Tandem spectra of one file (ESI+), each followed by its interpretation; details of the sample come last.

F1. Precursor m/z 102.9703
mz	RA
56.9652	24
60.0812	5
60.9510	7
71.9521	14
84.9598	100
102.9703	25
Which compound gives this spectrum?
Likely inorganic or metal-containing ion. This scan alone may not settle the call. Confidence 0.78. It comes off at 0.2 min.

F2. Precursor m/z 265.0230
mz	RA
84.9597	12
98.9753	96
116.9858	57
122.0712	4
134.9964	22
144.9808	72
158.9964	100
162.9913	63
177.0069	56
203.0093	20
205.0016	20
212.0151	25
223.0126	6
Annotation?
Reads as calcium adduct ion (CaC7H13O8+). Confidence 0.92. It comes off at 0.4 min.

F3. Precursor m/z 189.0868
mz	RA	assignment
56.0499	21	C3H6N+
56.9652	4
58.0656	8	C3H8N+
70.0654	4	C4H8N+
84.9597	12
102.0549	100	C4H8NO2+
114.0549	4	C5H8NO2+
130.0736	5
143.0813	7	C6H11N2O2+
189.0876	13	precursor
What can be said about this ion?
[M+H]+ of C7H12N2O4; best candidate, uncertain: 2-[3-(carboxymethyl)imidazolidin-1-yl]acetic acid, O=C(O)CN1CCN(CC(=O)O)C1. Class: Carboxylic acids and derivatives. Confidence 0.62. It comes off at 0.4 min.
Ranked candidates for C7H12N2O4 [M+H]+: 62% 2-[3-(carboxymethyl)imidazolidin-1-yl]acetic acid, O=C(O)CN1CCN(CC(=O)O)C1; 38% other

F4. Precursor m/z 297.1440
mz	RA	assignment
84.0810	11	C5H10N+
126.0552	15	C6H8NO2+
126.0912	2	C7H12NO+
130.0862	6	C6H12NO2+
132.0655	3	C5H10NO3+
133.0687	2
134.0703	2
161.0640	2
164.0703	2	C9H10NO2+
192.1018	46	C11H14NO2+
194.1177	5	C11H16NO2+
210.1116	9	C11H16NO3+
255.1342	11	C12H19N2O4+
297.1441	100	precursor
Identity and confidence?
C14H21N2O5+; most likely C14H20N2O5 as [M+H]+. No structure assigned. Class: Carboxylic acids and derivatives. Confidence 0.85. It comes off at 0.5 min.
Ranked candidates for C14H20N2O5 [M+H]+: 10% CC(=O)NC(CCCCn1cc(O)c(=O)cc1C)C(=O)O (in silico); 5% CC(=O)NC(CCCCn1ccc(=O)c(O)c1C)C(=O)O (in silico); 3% CC(=O)NC(CCCCNCC(=O)c1ccco1)C(=O)O (in silico); 82% other

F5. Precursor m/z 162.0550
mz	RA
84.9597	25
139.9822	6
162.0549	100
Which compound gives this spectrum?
Best ion formula, uncertain: C9H8NO2+. This scan alone may not settle the call. It comes off at 2.1 min.

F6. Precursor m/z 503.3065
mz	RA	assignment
55.0300	6
85.9625	6
87.0440	7	C4H7O2+
89.0597	100	C4H9O2+
109.1431	6
133.0861	43	C6H13O3+
153.0130	8
221.8554	8
262.2180	7
332.0699	8
394.1327	7
451.4497	10
Which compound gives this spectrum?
[M+H]+ of C22H46O12; best candidate, uncertain: undecaethylene glycol, OCCOCCOCCOCCOCCOCCOCCOCCOCCOCCOCCO. Another ion of the same compound would help confirm this. Confidence 0.56. It comes off at 2.9 min.

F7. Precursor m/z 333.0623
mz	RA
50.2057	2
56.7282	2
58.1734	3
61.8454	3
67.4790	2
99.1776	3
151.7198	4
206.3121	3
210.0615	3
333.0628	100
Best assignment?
Composition C12H14N4NaO4S+; not identified further. Another ion of the same compound would help confirm this. It comes off at 3.6 min.

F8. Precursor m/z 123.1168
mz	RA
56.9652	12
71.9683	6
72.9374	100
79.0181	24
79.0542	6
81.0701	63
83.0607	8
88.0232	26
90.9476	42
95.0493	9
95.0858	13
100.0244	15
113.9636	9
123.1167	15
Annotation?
Composition C9H15+; not identified further. It comes off at 3.8 min.

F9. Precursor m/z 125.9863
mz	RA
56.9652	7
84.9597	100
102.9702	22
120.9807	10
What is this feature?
Reads as calcium adduct ion (CaC3H4NO2+). Confidence 0.65. It comes off at 4.1 min.

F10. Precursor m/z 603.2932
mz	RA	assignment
81.0700	13	C6H9+
98.9842	43	H4O4P+
105.0698	14	C8H9+
119.0855	17	C9H11+
133.1013	15	C10H13+
145.1011	11	C11H13+
147.1167	12	C11H15+
155.0103	100	C3H8O5P+
171.1165	16	C13H15+
175.1481	13	C13H19+
185.1326	12	C14H17+
189.1641	20	C14H21+
203.1796	22	C15H23+
245.2256	11	C18H29+
259.2417	13	C19H31+
269.2262	65	C20H29+
287.2366	73	C20H31O+
361.2736	29	C23H37O3+
Annotation?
Best ion formula, uncertain: C29H48O11P+. Confidence 0.69. It comes off at 5.9 min.

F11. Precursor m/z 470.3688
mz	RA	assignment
57.0704	9	C4H9+
71.0858	40	C5H11+
73.0651	5	C4H9O+
85.1013	13	C6H13+
89.0598	100	C4H9O2+
105.9315	6
133.0860	53	C6H13O3+
177.0278	6
177.1125	6	C8H17O4+
215.1998	8	C13H27O2+
341.8651	7
What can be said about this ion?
Tentatively CCCCCCCCCOCCOCCOCCOCCOCCOCCOCCO or a related isomer (C23H48O8, [M+NH4]+). Confidence 0.52. It comes off at 5.9 min.
Ranked candidates for C23H48O8 [M+NH4]+: 41% CCCCCCCCCOCCOCCOCCOCCOCCOCCOCCO; 3% CCC(C)CCCCCOCCOCCOCCOCCOCCOCCOCCO (in silico); 3% CC(C)CCCCCCOCCOCCOCCOCCOCCOCCOCCO (in silico); 53% other

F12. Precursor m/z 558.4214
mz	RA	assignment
56.0208	4
57.0704	5	C4H9+
71.0858	24	C5H11+
73.0653	6	C4H9O+
85.1013	11	C6H13+
89.0597	100	C4H9O2+
92.0279	5
133.0862	43	C6H13O3+
177.1118	10	C8H17O4+
What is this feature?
[M+NH4]+ of C27H56O10; best candidate, uncertain: CCCCCCCCCOCCOCCOCCOCCOCCOCCOCCOCCOCCO. Class: Organooxygen compounds. Confidence 0.54. It comes off at 5.9 min.
Ranked candidates for C27H56O10 [M+NH4]+: 54% CCCCCCCCCOCCOCCOCCOCCOCCOCCOCCOCCOCCO; 46% other

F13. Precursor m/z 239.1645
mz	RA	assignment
179.1430	100	C12H19O+
180.1456	5
193.1588	14	C13H21O+
239.1639	19	precursor
Which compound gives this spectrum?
Tentatively 3,4-Dimethyl-5-pentyl-2-furanpropanoic acid, CCCCCc1oc(CCC(=O)O)c(C)c1C or a related isomer (C14H22O3, [M+H]+). Confidence 0.57. It comes off at 6.2 min.
Ranked candidates for C14H22O3 [M+H]+: 44% 3,4-Dimethyl-5-pentyl-2-furanpropanoic acid, CCCCCc1oc(CCC(=O)O)c(C)c1C; 56% other

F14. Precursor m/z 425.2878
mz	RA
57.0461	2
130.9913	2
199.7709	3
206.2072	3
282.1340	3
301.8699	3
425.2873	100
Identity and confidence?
Composition C22H42NaO6+; not identified further. Another ion of the same compound would help confirm this. It comes off at 7.4 min.

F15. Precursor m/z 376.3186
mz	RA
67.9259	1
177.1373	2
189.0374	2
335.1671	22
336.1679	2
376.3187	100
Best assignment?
Composition C22H43NNaO2+; not identified further. Another ion of the same compound would help confirm this. It comes off at 7.9 min.

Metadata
Sample origin: Mus musculus
Instrument: Q Exactive
Study design: Male C57BL/6N mice were immunized with heat-killed Mycobacterium vaccae or vehicle, then exposed to normal light:dark cycles or chronic disruption of rhythms, followed by acute social defeat or home cage control. Plasma metabolome was profiled by LC-MS/MS on day 64.
Preparation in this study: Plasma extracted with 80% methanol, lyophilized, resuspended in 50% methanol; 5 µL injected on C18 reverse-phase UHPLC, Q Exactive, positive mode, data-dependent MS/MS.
This injection: time: day 64; strain: C57BL/6N; treatment: heat-killed Mycobacterium vaccae immunization; social defeat: no (home cage control); method: C18 reverse phase, positive mode, Q Exactive; material: blood plasma; setting: chronic disruption of rhythms; latitude and longitude as deposited: 40.10 N, 107.25 W
Data set: ONR Primary - plasma
Keywords: GNPS, sleep, metabolomics
